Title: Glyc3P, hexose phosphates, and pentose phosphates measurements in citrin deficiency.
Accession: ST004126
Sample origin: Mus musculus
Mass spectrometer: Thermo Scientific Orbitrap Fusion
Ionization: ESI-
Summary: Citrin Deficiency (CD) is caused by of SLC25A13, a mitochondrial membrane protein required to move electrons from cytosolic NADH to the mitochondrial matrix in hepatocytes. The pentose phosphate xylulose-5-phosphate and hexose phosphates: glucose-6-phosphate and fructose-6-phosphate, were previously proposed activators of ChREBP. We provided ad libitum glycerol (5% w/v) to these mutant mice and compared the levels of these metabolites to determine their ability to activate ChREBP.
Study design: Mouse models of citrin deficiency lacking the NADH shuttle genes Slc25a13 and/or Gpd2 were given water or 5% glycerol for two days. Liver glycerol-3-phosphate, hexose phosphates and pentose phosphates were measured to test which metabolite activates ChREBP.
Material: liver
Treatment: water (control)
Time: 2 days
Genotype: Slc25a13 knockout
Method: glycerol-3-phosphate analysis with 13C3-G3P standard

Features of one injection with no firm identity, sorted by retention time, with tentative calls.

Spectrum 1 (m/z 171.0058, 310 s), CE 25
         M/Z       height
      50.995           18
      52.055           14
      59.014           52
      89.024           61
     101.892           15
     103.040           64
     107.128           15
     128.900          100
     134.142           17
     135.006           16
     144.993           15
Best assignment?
Unassigned.

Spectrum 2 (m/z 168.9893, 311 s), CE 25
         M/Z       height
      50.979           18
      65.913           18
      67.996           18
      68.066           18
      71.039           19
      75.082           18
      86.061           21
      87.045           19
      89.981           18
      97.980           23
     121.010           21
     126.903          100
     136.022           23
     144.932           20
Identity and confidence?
No confident match or formula.

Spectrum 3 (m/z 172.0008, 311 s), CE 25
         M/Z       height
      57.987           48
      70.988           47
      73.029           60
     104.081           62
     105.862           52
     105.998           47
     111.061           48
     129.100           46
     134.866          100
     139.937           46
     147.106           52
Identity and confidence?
Likely inorganic or metal-containing ion. This scan alone may not settle the call. Confidence 0.78.
